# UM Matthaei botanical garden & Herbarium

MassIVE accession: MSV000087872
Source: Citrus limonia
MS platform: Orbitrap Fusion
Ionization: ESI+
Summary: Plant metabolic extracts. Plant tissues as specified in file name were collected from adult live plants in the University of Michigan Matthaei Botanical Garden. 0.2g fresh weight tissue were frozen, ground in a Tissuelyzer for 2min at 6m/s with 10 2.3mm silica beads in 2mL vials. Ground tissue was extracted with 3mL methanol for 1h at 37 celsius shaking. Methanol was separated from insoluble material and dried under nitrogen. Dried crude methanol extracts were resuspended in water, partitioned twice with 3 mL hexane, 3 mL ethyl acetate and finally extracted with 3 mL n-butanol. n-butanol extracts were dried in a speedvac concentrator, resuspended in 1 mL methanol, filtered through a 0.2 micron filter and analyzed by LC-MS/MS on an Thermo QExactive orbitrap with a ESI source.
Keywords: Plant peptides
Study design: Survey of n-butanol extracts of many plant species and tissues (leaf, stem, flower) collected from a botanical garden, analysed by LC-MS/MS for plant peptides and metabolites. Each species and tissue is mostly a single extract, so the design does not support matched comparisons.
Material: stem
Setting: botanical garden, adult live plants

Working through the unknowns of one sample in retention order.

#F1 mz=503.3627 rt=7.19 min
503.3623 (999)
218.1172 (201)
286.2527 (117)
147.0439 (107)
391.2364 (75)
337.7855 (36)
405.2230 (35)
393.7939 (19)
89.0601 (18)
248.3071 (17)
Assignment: Formula candidates: C33H47N2O2+ (score 0.53, explains 47%). Top candidate: [M+H]+ of C33H46N2O2. Assuming C33H47N2O2+: peaks explained: 286.2527 C20H32N+, 218.1172 C13H16NO2+, 147.0439 C9H7O2+. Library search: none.

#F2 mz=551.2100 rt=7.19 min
433.1465 (999) C20H26NaO9+ loss of C5H10O3
551.2094 (224) precursor
337.0878 (130)
281.0998 (114) C12H18NaO6+
135.1169 (87) C10H15+
221.1176 (77) C13H17O3+
405.0788 (72) C17H18NaO10+ loss of C8H18O2
423.0906 (68) C17H20NaO11+ loss of C8H16O
Assignment: Ion formula probably C25H36NaO12+. Confidence 0.58.

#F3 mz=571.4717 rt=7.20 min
571.4701 (999) precursor
453.2434 (295)
97.1015 (147) C7H13+
83.0860 (118) C6H11+
121.1010 (111) C9H13+
81.0704 (86) C6H9+
93.0701 (84) C7H9+
107.0855 (77) C8H11+
95.0856 (62) C7H11+
135.1164 (61) C10H15+
Assignment: Ion formula C37H63O4+; adduct and structure open. Likely class: Glycerolipids. Confidence 0.95.

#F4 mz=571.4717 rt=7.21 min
571.4706 (999) precursor
453.2423 (698)
97.1013 (492) C7H13+
83.0859 (417) C6H11+
69.0705 (377) C5H9+
93.0701 (299) C7H9+
81.0703 (282) C6H9+
135.1166 (264) C10H15+
121.1015 (237) C9H13+
55.0549 (204) C4H7+
Assignment: Ion formula C37H63O4+; adduct and structure open. Likely class: Glycerolipids. Confidence 0.99.

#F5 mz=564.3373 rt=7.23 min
135.1165 (999) C10H15+
73.0653 (688) C4H9O+
129.1274 (638) C8H17O+
107.0860 (589) C8H11+
55.0550 (439) C4H7+
93.0702 (349) C7H9+
231.0512 (314)
127.0390 (152) C6H7O3+
260.1286 (118) C15H18NO3+
239.1286 (109) C13H19O4+
Assignment: Ion formula probably C27H50NO11+. Confidence 0.51.

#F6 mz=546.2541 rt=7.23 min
73.0653 (999) C4H9O+
129.1272 (826) C8H17O+
231.0493 (731) C9H11O7+
55.0550 (653) C4H7+
111.0442 (536) C6H7O2+
159.0649 (297) C7H11O4+
213.0391 (253) C9H9O6+
89.0602 (198) C4H9O2+
141.0546 (175) C7H9O3+
133.0859 (169) C6H13O3+
Assignment: Ion formula probably C25H40NO12+. Confidence 0.65.

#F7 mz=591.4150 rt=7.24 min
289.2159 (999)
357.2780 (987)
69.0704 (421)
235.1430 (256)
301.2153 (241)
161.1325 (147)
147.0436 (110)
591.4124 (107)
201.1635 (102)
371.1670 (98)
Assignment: Low-mass fragments fit 161.1325 C12H17+, 69.0704 C5H9+. No formula scored well. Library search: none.

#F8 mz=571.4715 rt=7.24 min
571.4697 (999) precursor
97.1015 (428) C7H13+
83.0859 (414) C6H11+
69.0704 (362) C5H9+
95.0859 (293) C7H11+
121.1010 (281) C9H13+
93.0702 (277) C7H9+
107.0858 (271) C8H11+
111.1168 (213) C8H15+
135.1163 (207) C10H15+
Assignment: Ion formula probably C37H63O4+.

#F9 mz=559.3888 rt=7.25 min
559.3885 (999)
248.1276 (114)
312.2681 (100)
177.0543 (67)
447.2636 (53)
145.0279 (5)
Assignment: Formula candidates: C36H51N2O3+ (score 0.63, explains 94%). Top candidate: [M+H]+ of C36H50N2O3. Assuming C36H51N2O3+: assigned ions: 447.2636 C28H35N2O3+, 312.2681 C22H34N+, 248.1276 C14H18NO3+, 177.0543 C10H9O3+, 145.0279 C9H5O2+. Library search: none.

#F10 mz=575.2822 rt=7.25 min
355.1719 (999) C16H28NaO7+
575.2818 (350) precursor
201.0368 (76) C6H10NaO6+
95.0858 (53) C7H11+
Assignment: Ion formula probably C29H44NaO10+. Confidence 0.51.

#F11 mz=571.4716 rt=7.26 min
571.4705 (999) precursor
97.1013 (375) C7H13+
83.0859 (309) C6H11+
69.0705 (284) C5H9+
95.0859 (221) C7H11+
121.1011 (215) C9H13+
81.0703 (202) C6H9+
67.0549 (202) C5H7+
93.0701 (185) C7H9+
55.0549 (173) C4H7+
Assignment: Ion formula probably C37H63O4+.

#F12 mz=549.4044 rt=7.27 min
549.4047 (999) precursor
218.1172 (182) C13H16NO2+
332.2943 (146) C22H38NO+
147.0439 (107) C9H7O2+
83.0859 (24) C6H11+
57.0706 (23) C4H9+
177.0880 (21)
69.0704 (20) C5H9+
97.1015 (20) C7H13+
221.1171 (19) C13H17O3+
Assignment: Ion formula probably C35H53N2O3+. Confidence 0.58.

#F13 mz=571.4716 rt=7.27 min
571.4718 (999) precursor
97.1015 (425) C7H13+
83.0860 (392) C6H11+
69.0705 (333) C5H9+
121.1012 (261) C9H13+
81.0703 (247) C6H9+
95.0860 (223) C7H11+
93.0700 (201) C7H9+
55.0549 (163) C4H7+
67.0548 (161) C5H7+
Assignment: Ion formula probably C37H63O4+.

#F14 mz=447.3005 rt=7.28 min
447.3001 (999) precursor
260.2367 (293) C18H30N+ loss of C11H9NO2
188.0700 (166) C11H10NO2+
281.1284 (142) C17H17N2O2+ loss of C12H22
318.2427 (57) C20H32NO2+ loss of C9H7N
190.1589 (39) C13H20N+
146.0602 (35) C9H8NO+
275.2008 (29) C18H27O2+ loss of C11H12N2
349.2366 (22)
231.9416 (20)
Assignment: Ion formula probably C29H39N2O2+. Confidence 0.58.

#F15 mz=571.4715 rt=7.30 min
571.4716 (999) precursor
97.1015 (447) C7H13+
83.0859 (405) C6H11+
69.0705 (307) C5H9+
93.0703 (254) C7H9+
95.0858 (252) C7H11+
121.1012 (250) C9H13+
81.0704 (200) C6H9+
55.0549 (177) C4H7+
135.1167 (171) C10H15+
Assignment: Ion formula probably C37H63O4+.

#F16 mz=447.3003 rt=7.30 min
447.2994 (999) precursor
260.2371 (353) C18H30N+ loss of C11H9NO2
281.1282 (290) C17H17N2O2+ loss of C12H22
188.0703 (168) C11H10NO2+
318.2415 (66)
190.1588 (64) C13H20N+
94.0656 (51) C6H8N+
146.0598 (37) C9H8NO+
259.2243 (22)
377.2235 (20) C24H29N2O2+ loss of C5H10
Assignment: Ion formula probably C29H39N2O2+. Confidence 0.58.

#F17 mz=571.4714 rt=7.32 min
571.4706 (999) precursor
69.0705 (444) C5H9+
83.0859 (393) C6H11+
97.1014 (376) C7H13+
93.0702 (273) C7H9+
95.0858 (267) C7H11+
81.0703 (266) C6H9+
121.1011 (262) C9H13+
107.0855 (196) C8H11+
67.0549 (194) C5H7+
Assignment: Ion formula probably C37H63O4+.

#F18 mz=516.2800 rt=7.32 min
129.1273 (999) C8H17O+
73.0653 (852) C4H9O+
55.0550 (570) C4H7+
231.0500 (428) C9H11O7+
258.0752 (301)
127.0389 (170) C6H7O3+
213.0387 (160) C9H9O6+
249.0588 (94)
159.0639 (93)
57.0705 (92) C4H9+
Assignment: Ion formula probably C25H42NO10+. Confidence 0.51.

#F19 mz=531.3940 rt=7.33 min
531.3937 (999) precursor
218.1173 (155) C13H16NO2+
147.0438 (122) C9H7O2+
314.2840 (90) C22H36N+
419.2686 (71) C27H35N2O2+ loss of C8H16
177.0881 (64)
223.1300 (42)
207.0989 (22)
433.2841 (21) C28H37N2O2+ loss of C7H14
253.1402 (21)
Assignment: Ion formula probably C35H51N2O2+. Confidence 0.65.

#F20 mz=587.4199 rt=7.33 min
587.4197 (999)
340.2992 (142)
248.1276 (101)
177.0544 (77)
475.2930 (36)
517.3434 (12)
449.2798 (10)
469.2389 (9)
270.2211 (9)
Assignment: Formula candidates: C38H55N2O3+ (score 0.37, explains 80%). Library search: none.

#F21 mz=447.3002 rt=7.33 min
260.2370 (999) C18H30N+ loss of C11H9NO2
447.2993 (891) precursor
188.0701 (312) C11H10NO2+
335.1748 (141) C21H23N2O2+ loss of C8H16
146.0596 (85) C9H8NO+
318.2426 (72) C20H32NO2+ loss of C9H7N
259.2242 (53)
148.1118 (47) C10H14N+
Assignment: Ion formula probably C29H39N2O2+. Confidence 0.79.

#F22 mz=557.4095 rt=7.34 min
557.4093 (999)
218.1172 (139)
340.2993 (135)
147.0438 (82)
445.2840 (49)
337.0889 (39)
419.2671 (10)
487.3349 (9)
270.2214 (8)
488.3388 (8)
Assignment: Formula candidates: C37H53N2O2+ (score 0.72, explains 79%). Top candidate: [M+H]+ of C37H52N2O2. Assuming C37H53N2O2+: main product ions: 445.2840 C29H37N2O2+, 340.2993 C24H38N+, 270.2214 C19H28N+, 218.1172 C13H16NO2+, 147.0438 C9H7O2+. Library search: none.

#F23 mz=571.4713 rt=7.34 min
571.4742 (999) precursor
83.0860 (506) C6H11+
97.1014 (484) C7H13+
69.0705 (434) C5H9+
81.0703 (324) C6H9+
93.0702 (316) C7H9+
121.1012 (304) C9H13+
95.0859 (273) C7H11+
135.1168 (211) C10H15+
107.0857 (205) C8H11+
Assignment: Ion formula probably C37H63O4+.

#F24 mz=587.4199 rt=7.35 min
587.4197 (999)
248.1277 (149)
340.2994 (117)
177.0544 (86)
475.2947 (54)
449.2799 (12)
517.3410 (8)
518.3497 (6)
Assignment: Formula candidates: C38H55N2O3+ (score 0.41, explains 94%). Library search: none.

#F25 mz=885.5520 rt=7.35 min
547.2332 (999) C33H31N4O4+
607.2544 (991) C35H35N4O6+
606.2473 (258) C35H34N4O6+•
885.5450 (167) precursor
579.2579 (126)
857.5552 (72)
Assignment: Tentatively Pheophytin-b, C=Cc1c(C)c2cc3nc(c4c5[nH]c(cc6nc(cc1[nH]2)C(C=O)=C6CC)c(C)c5C(=O)C4C(=O)OC)C(CCC(=O)OCC=C(C)CCCC(C)CCCC(C)CCCC(C)C)C3C or a related isomer (C55H72N4O6, [M+H]+). Likely class: Tetrapyrroles and derivatives. Confidence 0.67.
Chance of each structure for C55H72N4O6 [M+H]+: 0.67 Pheophytin-b, C=Cc1c(C)c2cc3nc(c4c5[nH]c(cc6nc(cc1[nH]2)C(C=O)=C6CC)c(C)c5C(=O)C4C(=O)OC)C(CCC(=O)OCC=C(C)CCCC(C)CCCC(C)CCCC(C)C)C3C; 0.33 other

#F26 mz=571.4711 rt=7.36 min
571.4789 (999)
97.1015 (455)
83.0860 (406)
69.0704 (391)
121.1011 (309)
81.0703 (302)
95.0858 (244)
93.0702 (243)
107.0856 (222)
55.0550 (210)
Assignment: Formula candidates: C37H63O4+ (score 0.87, explains 84%). Assuming C37H63O4+: assigned ions: 121.1011 C9H13+, 107.0856 C8H11+, 97.1015 C7H13+, 95.0858 C7H11+, 93.0702 C7H9+, 83.0860 C6H11+, 81.0703 C6H9+, 69.0704 C5H9+, 55.0550 C4H7+. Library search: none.

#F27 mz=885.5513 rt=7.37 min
607.2542 (999) C35H35N4O6+
547.2332 (978) C33H31N4O4+
606.2468 (253) C35H34N4O6+•
885.5482 (129) precursor
579.2576 (95)
857.5481 (71)
Assignment: Tentatively Pheophytin-b, C=Cc1c(C)c2cc3nc(c4c5[nH]c(cc6nc(cc1[nH]2)C(C=O)=C6CC)c(C)c5C(=O)C4C(=O)OC)C(CCC(=O)OCC=C(C)CCCC(C)CCCC(C)CCCC(C)C)C3C or a related isomer (C55H72N4O6, [M+H]+). Likely class: Tetrapyrroles and derivatives. Confidence 0.66.
Chance of each structure for C55H72N4O6 [M+H]+: 0.66 Pheophytin-b, C=Cc1c(C)c2cc3nc(c4c5[nH]c(cc6nc(cc1[nH]2)C(C=O)=C6CC)c(C)c5C(=O)C4C(=O)OC)C(CCC(=O)OCC=C(C)CCCC(C)CCCC(C)CCCC(C)C)C3C; 0.34 other

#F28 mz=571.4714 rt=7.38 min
571.4726 (999) precursor
97.1014 (387) C7H13+
83.0859 (385) C6H11+
69.0704 (320) C5H9+
81.0703 (274) C6H9+
121.1012 (256) C9H13+
95.0858 (247) C7H11+
93.0701 (219) C7H9+
111.1169 (187) C8H15+
55.0549 (180) C4H7+
Assignment: Ion formula probably C37H63O4+.

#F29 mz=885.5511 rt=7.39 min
547.2330 (999) C33H31N4O4+
607.2535 (984)
606.2463 (225) C35H34N4O6+•
885.5462 (120) precursor
579.2573 (103)
857.5566 (59) C54H73N4O5+ loss of CO
Assignment: Tentatively Pheophytin-b, C=Cc1c(C)c2cc3nc(c4c5[nH]c(cc6nc(cc1[nH]2)C(C=O)=C6CC)c(C)c5C(=O)C4C(=O)OC)C(CCC(=O)OCC=C(C)CCCC(C)CCCC(C)CCCC(C)C)C3C or a related isomer (C55H72N4O6, [M+H]+). Likely class: Tetrapyrroles and derivatives. Confidence 0.67.
Chance of each structure for C55H72N4O6 [M+H]+: 0.67 Pheophytin-b, C=Cc1c(C)c2cc3nc(c4c5[nH]c(cc6nc(cc1[nH]2)C(C=O)=C6CC)c(C)c5C(=O)C4C(=O)OC)C(CCC(=O)OCC=C(C)CCCC(C)CCCC(C)CCCC(C)C)C3C; 0.33 other

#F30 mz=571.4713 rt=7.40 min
571.4724 (999) precursor
97.1014 (398) C7H13+
83.0860 (364) C6H11+
69.0705 (311) C5H9+
121.1012 (246) C9H13+
93.0702 (221) C7H9+
95.0858 (216) C7H11+
81.0704 (208) C6H9+
67.0548 (178) C5H7+
55.0550 (175) C4H7+
Assignment: Ion formula probably C37H63O4+.

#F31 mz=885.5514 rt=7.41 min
607.2540 (999) C35H35N4O6+
547.2333 (918) C33H31N4O4+
606.2474 (211) C35H34N4O6+•
579.2604 (124) C34H35N4O5+
885.5538 (118) precursor
857.5535 (57)
Assignment: Tentatively Pheophytin-b, C=Cc1c(C)c2cc3nc(c4c5[nH]c(cc6nc(cc1[nH]2)C(C=O)=C6CC)c(C)c5C(=O)C4C(=O)OC)C(CCC(=O)OCC=C(C)CCCC(C)CCCC(C)CCCC(C)C)C3C or a related isomer (C55H72N4O6, [M+H]+). Likely class: Tetrapyrroles and derivatives. Confidence 0.67.
Chance of each structure for C55H72N4O6 [M+H]+: 0.67 Pheophytin-b, C=Cc1c(C)c2cc3nc(c4c5[nH]c(cc6nc(cc1[nH]2)C(C=O)=C6CC)c(C)c5C(=O)C4C(=O)OC)C(CCC(=O)OCC=C(C)CCCC(C)CCCC(C)CCCC(C)C)C3C; 0.33 other

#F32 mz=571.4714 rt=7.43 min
571.4720 (999) precursor
97.1014 (396) C7H13+
83.0859 (372) C6H11+
69.0704 (323) C5H9+
93.0702 (245) C7H9+
95.0858 (242) C7H11+
121.1012 (239) C9H13+
81.0703 (236) C6H9+
57.0706 (194) C4H9+
135.1166 (185) C10H15+
Assignment: Ion formula probably C37H63O4+.

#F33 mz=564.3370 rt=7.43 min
153.1271 (999) C10H17O+
129.1273 (269) C8H17O+
73.0652 (192) C4H9O+
135.1167 (147) C10H15+
55.0550 (107) C4H7+
231.0488 (60)
71.0497 (60) C4H7O+
93.0703 (56) C7H9+
249.0598 (40) C9H13O8+
Assignment: Likely formula C27H46O11 ([M+NH4]+, ion C27H50NO11+). Confidence 0.84.

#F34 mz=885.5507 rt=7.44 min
607.2538 (999) C35H35N4O6+
547.2331 (993) C33H31N4O4+
606.2455 (290)
885.5493 (166) precursor
579.2568 (124)
857.5515 (56)
Assignment: Tentatively Pheophytin-b, C=Cc1c(C)c2cc3nc(c4c5[nH]c(cc6nc(cc1[nH]2)C(C=O)=C6CC)c(C)c5C(=O)C4C(=O)OC)C(CCC(=O)OCC=C(C)CCCC(C)CCCC(C)CCCC(C)C)C3C or a related isomer (C55H72N4O6, [M+H]+). Likely class: Tetrapyrroles and derivatives. Confidence 0.67.
Chance of each structure for C55H72N4O6 [M+H]+: 0.67 Pheophytin-b, C=Cc1c(C)c2cc3nc(c4c5[nH]c(cc6nc(cc1[nH]2)C(C=O)=C6CC)c(C)c5C(=O)C4C(=O)OC)C(CCC(=O)OCC=C(C)CCCC(C)CCCC(C)CCCC(C)C)C3C; 0.33 other
